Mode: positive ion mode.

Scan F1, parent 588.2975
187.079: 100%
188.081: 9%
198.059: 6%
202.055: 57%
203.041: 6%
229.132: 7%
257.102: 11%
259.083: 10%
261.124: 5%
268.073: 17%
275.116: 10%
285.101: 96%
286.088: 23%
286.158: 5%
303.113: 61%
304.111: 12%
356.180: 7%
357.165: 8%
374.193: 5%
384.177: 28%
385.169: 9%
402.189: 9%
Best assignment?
Formula candidates: C30H47NNaO7S+, score 0.10. Eluted at 1.0 min.

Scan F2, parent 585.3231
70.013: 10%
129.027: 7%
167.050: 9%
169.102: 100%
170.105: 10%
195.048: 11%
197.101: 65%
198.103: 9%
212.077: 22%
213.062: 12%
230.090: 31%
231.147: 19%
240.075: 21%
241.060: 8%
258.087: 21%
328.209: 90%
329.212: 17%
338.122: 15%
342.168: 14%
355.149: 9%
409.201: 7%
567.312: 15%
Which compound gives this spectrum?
Losses from the precursor: H2O to 567.312. Small ions: 169.102 C13H13+. Eluted at 2.8 min.

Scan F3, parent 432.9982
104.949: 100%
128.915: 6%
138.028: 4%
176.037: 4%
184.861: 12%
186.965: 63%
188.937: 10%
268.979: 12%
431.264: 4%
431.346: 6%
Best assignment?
Reads as inorganic or metal-containing ion. Eluted at 5.9 min.

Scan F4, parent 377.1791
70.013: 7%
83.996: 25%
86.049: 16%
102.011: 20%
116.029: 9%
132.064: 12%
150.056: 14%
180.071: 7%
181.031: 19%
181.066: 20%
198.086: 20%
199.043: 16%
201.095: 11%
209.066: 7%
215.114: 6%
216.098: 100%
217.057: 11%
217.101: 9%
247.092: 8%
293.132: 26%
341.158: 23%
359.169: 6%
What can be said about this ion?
Losses from the precursor: 2 H2O to 341.158. Small ions: 132.064 C5H10NO3+. Eluted at 0.8 min.

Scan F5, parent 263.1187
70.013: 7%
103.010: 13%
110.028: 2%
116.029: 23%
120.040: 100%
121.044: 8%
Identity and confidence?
Formula candidates: C9H19N4O3S+, score 0.31. Eluted at 2.2 min.

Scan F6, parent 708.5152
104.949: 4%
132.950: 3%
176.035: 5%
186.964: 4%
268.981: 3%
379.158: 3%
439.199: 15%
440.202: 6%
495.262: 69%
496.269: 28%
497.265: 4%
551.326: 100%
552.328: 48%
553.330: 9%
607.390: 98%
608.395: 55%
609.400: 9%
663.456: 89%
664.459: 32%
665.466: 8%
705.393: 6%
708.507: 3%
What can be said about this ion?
Losses from the precursor: C2H7N to 663.456. Formula candidates: C37H75NO9P+, score 0.14. Eluted at 8.2 min.

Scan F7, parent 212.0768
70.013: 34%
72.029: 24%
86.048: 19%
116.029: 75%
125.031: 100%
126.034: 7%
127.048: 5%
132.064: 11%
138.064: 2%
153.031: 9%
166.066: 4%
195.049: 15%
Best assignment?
Losses from the precursor: NH3 to 195.049. Small ions: 132.064 C5H10NO3+. Eluted at 0.4 min.

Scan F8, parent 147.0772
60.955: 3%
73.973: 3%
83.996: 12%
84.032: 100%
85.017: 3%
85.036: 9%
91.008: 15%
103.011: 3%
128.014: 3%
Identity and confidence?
Formula candidates: C5H11N2O3+, score 0.14. Eluted at 0.3 min.

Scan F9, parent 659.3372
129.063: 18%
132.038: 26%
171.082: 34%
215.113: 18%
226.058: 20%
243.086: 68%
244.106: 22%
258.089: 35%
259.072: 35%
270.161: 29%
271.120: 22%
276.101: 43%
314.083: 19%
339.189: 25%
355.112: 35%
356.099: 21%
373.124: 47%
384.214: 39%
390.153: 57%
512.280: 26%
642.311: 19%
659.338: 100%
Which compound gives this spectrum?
Losses from the precursor: NH3 to 642.311. Eluted at 2.3 min.

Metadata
Species: Xenorhabdus hominickii
Acquired on: impact HD
Preparation in this study: Culture extracts by C18 SPE, resuspended in 80% methanol with amitriptyline standard; UltiMate 3000 UPLC, Kinetex C18 column (50x2.1 mm), Maxis Q-TOF, ESI positive, 5-100% acetonitrile gradient.
Study design: Four DSMZ bacterial strains were cultured in four DSMZ media at two temperatures and extracted with methanol or water by C18 SPE. The exometabolome was profiled by LC-MS/MS to validate the predicted ngercheumicin nonribosomal peptide cluster of Photobacterium galatheae.
Sample metadata: strain: DSM 17903; extract: water; medium: DSMZ medium 535; setting: growth temperature 30 C
Dataset: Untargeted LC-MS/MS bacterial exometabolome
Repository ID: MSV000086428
